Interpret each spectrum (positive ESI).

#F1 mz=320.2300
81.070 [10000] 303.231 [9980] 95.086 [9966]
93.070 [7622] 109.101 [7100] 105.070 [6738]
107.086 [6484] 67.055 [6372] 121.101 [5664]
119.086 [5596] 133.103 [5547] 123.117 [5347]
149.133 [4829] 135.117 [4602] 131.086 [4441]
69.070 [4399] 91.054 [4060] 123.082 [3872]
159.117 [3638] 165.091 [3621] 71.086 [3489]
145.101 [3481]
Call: Ion formula C20H31O3+; adduct and structure open. The selected precursor is its M+1 isotope peak. (p = 0.92). RT = 5.1 min

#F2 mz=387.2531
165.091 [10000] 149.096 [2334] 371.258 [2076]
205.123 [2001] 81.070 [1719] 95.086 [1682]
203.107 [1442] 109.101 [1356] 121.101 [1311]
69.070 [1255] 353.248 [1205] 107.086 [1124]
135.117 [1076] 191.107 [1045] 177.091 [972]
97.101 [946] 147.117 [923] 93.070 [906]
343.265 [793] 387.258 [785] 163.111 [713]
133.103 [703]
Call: Likely formula C24H34O4 ([M+H]+, ion C24H35O4+). Likely class: Prenol lipids. (p = 0.89). RT = 5.3 min.
Assigned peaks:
- 69.070 C5H9+
- 81.070 C6H9+
- 93.070 C7H9+
- 95.086 C7H11+
- 97.101 C7H13+
- 107.086 C8H11+
- 109.101 C8H13+
- 121.101 C9H13+
- 135.117 C10H15+
- 147.117 C11H15+
- 149.096 C10H13O+
- 163.111 C11H15O+
- 165.091 C10H13O2+
- 177.091 C11H13O2+
- 191.107 C12H15O2+
- 203.107 C13H15O2+
- 205.123 C13H17O2+
- 343.265 C23H35O2+
Chance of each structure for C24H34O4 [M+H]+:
- 9'-Carboxy-alpha-tocotrienol, CC(=CCCC1(C)CCc2c(C)c(O)c(C)c(C)c2O1)CCC=C(C)C(=O)O, p=0.49
- CC(=CCCC1(C)CCc2cc(O)cc(C)c2O1)CCC=C(C)CCC(=O)O, p=0.07
- none of these, p=0.44

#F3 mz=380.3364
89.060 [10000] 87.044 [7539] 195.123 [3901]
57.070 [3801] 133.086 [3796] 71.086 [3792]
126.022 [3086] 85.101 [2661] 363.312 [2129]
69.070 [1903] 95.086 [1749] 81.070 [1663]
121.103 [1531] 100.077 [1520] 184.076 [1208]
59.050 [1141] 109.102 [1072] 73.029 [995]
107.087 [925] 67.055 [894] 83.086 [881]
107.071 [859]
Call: Precursor loses NH3 to 363.312. By mass alone: 109.102 C8H13+, 107.087 C8H11+, 107.071 C4H11O3+, 100.077 C5H10NO+, 95.086 C7H11+, 89.060 C4H9O2+, 87.044 C4H7O2+, 85.101 C6H13+, 83.086 C6H11+, 81.070 C6H9+, 73.029 C3H5O2+, 71.086 C5H11+, 69.070 C5H9+, 67.055 C5H7+, 59.050 C3H7O+, 57.070 C4H9+. Commonly read as 89.060 (polyethylene glycol unit), though other structures fit. RT = 5.6 min

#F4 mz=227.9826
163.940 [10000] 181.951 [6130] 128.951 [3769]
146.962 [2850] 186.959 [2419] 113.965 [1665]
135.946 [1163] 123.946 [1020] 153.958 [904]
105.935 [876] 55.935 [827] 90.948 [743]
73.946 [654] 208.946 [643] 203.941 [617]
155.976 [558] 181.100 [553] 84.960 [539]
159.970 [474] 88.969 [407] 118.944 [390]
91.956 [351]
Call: Likely inorganic or metal-containing ion. (p = 0.80). RT = 8.3 min

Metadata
Species: Mus musculus
Acquired on: Q Exactive
Time: age 11 weeks
Medium: high-fat diet
Treatment: air (control)
Method: RPLC positive mode Q Exactive
Material: feces
Health: healthy
Genotype: Ldlr knockout
Dataset: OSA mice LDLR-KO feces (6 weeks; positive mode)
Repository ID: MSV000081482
